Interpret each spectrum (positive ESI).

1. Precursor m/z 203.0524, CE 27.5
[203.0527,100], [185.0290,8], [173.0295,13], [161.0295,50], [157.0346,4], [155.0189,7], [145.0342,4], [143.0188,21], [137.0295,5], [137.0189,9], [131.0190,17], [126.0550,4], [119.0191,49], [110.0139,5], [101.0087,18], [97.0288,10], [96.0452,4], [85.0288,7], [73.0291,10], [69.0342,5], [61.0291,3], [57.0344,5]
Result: Best ion formula, uncertain: C6H12NaO6+. Some main peaks are unassigned, so the spectrum may be mixed.

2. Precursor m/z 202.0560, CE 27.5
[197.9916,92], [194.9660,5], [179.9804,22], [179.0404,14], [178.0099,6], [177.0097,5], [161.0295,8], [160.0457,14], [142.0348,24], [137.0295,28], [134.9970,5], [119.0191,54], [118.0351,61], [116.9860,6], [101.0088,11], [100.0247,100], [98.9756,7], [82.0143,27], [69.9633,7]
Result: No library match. No confident formula. Neutral losses: C2H2O to 160.0457, C2H4O2 to 142.0348.

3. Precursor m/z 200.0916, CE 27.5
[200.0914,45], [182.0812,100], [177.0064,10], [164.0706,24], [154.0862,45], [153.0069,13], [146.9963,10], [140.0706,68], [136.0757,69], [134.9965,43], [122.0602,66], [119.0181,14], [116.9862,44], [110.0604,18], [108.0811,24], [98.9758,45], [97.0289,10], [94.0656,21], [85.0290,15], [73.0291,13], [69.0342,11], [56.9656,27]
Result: Best ion formula, uncertain: C9H14NO4+. The call may need more than this one scan.

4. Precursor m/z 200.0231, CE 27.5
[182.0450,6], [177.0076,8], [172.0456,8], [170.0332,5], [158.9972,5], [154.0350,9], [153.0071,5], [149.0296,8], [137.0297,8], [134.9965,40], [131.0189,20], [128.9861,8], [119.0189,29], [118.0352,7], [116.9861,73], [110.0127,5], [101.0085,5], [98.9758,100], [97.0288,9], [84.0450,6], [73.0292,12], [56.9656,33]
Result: Likely calcium adduct ion: CaC6H10NO4+.

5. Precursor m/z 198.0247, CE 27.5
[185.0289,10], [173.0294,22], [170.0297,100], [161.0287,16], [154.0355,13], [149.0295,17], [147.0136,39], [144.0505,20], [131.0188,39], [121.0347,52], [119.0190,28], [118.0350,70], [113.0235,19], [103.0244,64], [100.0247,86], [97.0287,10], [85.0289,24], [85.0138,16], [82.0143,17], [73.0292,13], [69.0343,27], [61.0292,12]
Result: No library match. No confident formula. Neutral losses: CO to 170.0297, CO2 to 154.0355.

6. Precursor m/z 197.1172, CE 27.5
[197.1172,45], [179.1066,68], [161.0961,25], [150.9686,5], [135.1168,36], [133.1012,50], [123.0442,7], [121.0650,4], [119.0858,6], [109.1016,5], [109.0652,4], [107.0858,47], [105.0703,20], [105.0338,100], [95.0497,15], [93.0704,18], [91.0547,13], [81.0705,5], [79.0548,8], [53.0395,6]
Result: Peaks explained: 179.1066 C11H15O2+, 105.0338 C7H5O+. Tentatively Loliolide, CC1(C)CC(O)CC2(C)OC(=O)C=C12 (C11H16O3, [M+H]+).
Possible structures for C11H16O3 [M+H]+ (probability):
0.69 Loliolide, CC1(C)CC(O)CC2(C)OC(=O)C=C12
0.05 CC1C2CC(C1CO)C1C(=O)OCC21
0.26 other

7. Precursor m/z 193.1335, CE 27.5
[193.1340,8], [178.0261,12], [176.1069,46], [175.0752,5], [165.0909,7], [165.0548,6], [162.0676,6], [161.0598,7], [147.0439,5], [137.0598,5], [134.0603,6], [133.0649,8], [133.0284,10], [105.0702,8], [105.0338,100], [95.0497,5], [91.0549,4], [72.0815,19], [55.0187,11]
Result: Tentatively Aminobutyl benzamide, NCCCCNC(=O)c1ccccc1 (C11H16N2O, [M+H]+). Class: Benzene and substituted derivatives.
Possible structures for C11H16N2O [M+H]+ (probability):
0.63 Aminobutyl benzamide, NCCCCNC(=O)c1ccccc1
0.37 other

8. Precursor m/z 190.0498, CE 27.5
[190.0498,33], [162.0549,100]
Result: Tentatively Kynurenic acid, O=C(O)c1cc(=O)c2ccccc2[nH]1 (C10H7NO3, [M+H]+).
Possible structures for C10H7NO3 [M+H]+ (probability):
0.65 Kynurenic acid, O=C(O)c1cc(=O)c2ccccc2[nH]1
0.05 8-hydroxy-2-quinolinecarboxylic acid, O=C(O)c1ccc2cccc(O)c2n1
0.30 other

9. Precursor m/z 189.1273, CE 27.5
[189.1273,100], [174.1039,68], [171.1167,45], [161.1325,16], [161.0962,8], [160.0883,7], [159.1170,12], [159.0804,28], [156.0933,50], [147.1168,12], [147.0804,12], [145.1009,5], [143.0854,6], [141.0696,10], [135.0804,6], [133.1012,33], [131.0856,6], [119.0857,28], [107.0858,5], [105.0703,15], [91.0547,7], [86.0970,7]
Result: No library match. No confident formula. Neutral losses: H2O to 171.1167, CO to 161.1325, CH2O to 159.1170, C2H2O to 147.1168. Low-mass fragments fit 171.1167 C13H15+, 161.1325 C12H17+, 133.1012 C10H13+, 119.0857 C9H11+, 105.0703 C8H9+.

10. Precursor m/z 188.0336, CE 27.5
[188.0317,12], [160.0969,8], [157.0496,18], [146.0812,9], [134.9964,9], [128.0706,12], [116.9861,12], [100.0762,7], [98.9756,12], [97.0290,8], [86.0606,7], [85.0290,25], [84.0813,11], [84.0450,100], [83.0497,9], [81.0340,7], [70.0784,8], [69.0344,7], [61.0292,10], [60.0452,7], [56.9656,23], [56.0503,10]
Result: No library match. Candidate ion formulas, none certain: C10H6NO3+ (score 0.27, explains 28%). Low-mass fragments fit 97.0290 C5H5O2+, 85.0290 C4H5O2+, 84.0450 C4H6NO+, 81.0340 C5H5O+.

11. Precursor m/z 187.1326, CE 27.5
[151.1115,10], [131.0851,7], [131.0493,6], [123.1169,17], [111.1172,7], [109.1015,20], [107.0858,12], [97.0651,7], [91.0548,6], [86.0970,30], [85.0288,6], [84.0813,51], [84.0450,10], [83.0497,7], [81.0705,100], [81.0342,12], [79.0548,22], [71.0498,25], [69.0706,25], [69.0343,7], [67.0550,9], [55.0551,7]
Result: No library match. No confident formula. Neutral losses: 2 H2O to 151.1115, CH2O2 + H2O to 123.1169. Low-mass fragments fit 123.1169 C9H15+, 111.1172 C8H15+, 109.1015 C8H13+, 97.0651 C6H9O+, 81.0705 C6H9+.

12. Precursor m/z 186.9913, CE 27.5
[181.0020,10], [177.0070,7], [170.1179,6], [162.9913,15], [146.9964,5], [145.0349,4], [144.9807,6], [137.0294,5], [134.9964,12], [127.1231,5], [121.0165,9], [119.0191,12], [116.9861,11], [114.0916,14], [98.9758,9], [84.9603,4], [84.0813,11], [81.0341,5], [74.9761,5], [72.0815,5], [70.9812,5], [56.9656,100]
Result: Likely calcium adduct ion: CaC5H7O5+.

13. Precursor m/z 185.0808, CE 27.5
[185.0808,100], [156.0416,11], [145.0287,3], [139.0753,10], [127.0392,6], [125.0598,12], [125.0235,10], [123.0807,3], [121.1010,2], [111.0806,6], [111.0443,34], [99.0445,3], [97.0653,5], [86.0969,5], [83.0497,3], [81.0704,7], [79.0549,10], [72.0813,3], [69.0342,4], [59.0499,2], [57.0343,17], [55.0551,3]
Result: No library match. No confident formula. Neutral losses: CH2O2 to 139.0753, C2H4O2 to 125.0598, C2H2O3 to 111.0806. Low-mass fragments fit 125.0598 C7H9O2+, 125.0235 C6H5O3+, 111.0443 C6H7O2+, 81.0704 C6H9+, 79.0549 C6H7+.

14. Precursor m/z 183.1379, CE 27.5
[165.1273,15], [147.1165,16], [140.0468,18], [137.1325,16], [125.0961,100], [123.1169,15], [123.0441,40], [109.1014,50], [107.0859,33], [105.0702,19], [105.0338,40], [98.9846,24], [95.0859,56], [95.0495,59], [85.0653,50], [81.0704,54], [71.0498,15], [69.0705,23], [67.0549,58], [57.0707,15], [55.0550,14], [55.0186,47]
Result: Fragment formulas: 125.0961 C8H13O+, 95.0495 C6H7O+, 67.0549 C5H7+. Ion C11H19O2+, likely [M+H]+ of C11H18O2; structure open.

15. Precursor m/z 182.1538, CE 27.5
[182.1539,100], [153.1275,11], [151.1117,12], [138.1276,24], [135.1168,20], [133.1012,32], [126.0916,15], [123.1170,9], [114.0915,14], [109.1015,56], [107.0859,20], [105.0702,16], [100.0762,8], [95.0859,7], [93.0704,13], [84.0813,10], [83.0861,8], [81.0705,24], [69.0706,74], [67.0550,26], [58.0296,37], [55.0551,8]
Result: Assigned ions: 109.1015 C8H13+, 69.0706 C5H9+. Ion C11H20NO+, likely [M+H]+ of C11H19NO; structure open.

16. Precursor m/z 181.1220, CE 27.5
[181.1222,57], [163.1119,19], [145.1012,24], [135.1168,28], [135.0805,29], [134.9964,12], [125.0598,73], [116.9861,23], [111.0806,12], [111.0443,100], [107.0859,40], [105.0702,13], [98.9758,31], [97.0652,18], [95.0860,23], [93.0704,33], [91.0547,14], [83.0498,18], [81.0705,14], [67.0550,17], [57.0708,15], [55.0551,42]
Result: Peaks explained: 125.0598 C7H9O2+, 111.0443 C6H7O2+, 107.0859 C8H11+, 55.0551 C4H7+. Ion C11H17O2+, likely [M+H]+ of C11H16O2; structure open.

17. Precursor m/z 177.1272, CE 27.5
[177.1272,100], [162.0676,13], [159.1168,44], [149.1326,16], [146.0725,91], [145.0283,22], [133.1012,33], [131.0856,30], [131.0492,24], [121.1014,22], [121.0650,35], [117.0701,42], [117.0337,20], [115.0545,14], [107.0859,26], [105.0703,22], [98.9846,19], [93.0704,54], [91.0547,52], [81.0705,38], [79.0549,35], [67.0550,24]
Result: Composition C12H17O+; not identified further.

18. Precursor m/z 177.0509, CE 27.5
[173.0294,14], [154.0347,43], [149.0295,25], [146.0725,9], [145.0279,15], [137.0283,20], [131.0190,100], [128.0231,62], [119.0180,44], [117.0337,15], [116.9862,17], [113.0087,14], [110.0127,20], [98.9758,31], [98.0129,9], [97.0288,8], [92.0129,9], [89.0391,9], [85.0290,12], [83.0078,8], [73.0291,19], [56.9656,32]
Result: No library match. No confident formula. Low-mass fragments fit 97.0288 C5H5O2+, 85.0290 C4H5O2+.

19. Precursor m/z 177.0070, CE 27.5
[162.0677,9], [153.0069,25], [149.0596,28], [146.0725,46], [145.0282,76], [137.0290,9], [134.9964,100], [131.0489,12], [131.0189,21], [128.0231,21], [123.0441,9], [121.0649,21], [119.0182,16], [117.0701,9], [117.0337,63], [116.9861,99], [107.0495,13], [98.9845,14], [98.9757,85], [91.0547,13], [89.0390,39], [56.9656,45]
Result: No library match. No confident formula. Neutral losses: C2H2O to 134.9964, C2H4O2 to 116.9861.

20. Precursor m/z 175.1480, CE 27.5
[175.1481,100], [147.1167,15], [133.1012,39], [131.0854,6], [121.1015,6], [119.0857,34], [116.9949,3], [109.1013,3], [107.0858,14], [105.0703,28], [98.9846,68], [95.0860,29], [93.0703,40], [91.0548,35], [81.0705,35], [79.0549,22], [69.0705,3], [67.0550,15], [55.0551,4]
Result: Main product ions: 133.1012 C10H13+, 119.0857 C9H11+, 95.0860 C7H11+, 93.0703 C7H9+, 91.0548 C7H7+, 81.0705 C6H9+. Composition C13H19+; not identified further.
Possible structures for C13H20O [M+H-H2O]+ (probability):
0.10 Ionone, CC(=O)C=CC1C(C)=CCCC1(C)C
0.06 2,4,7-Tridecatrienal, CCCCCC=CCC=CC=CC=O
0.04 CCC=CC=CC=CC=CC(O)CC (in silico)
0.04 6-prop-1-en-2-yl-2,3,4,4a,5,6,7,8-octahydronaphthalen-2-ol, C=C(C)C1CCC2=CC(O)CCC2C1
0.03 C=CC=CCC(O)C=CC=CCCC (in silico)
0.73 other

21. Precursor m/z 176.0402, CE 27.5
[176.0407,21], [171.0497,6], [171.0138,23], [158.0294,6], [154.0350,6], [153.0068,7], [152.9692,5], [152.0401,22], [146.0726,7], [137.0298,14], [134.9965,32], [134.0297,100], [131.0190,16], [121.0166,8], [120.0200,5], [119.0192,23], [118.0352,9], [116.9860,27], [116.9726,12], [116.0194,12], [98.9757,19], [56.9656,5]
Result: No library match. No confident formula. Neutral losses: C2H2O to 134.0297, CH3NO to 131.0190, C2H4O2 to 116.0194.

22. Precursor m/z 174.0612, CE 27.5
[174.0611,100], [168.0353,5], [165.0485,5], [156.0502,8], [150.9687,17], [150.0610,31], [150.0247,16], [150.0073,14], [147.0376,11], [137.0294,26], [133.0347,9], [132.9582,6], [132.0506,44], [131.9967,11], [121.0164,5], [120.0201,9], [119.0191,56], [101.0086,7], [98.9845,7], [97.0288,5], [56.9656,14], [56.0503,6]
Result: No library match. No confident formula. Neutral losses: H2O to 156.0502, C2H2O to 132.0506.

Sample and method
Organism listed for the study: Opuntia dillenii
MS platform: Q Exactive
Dataset: Reference metabolome of Opuntia dillenii, several tissues, redundant spectra removed
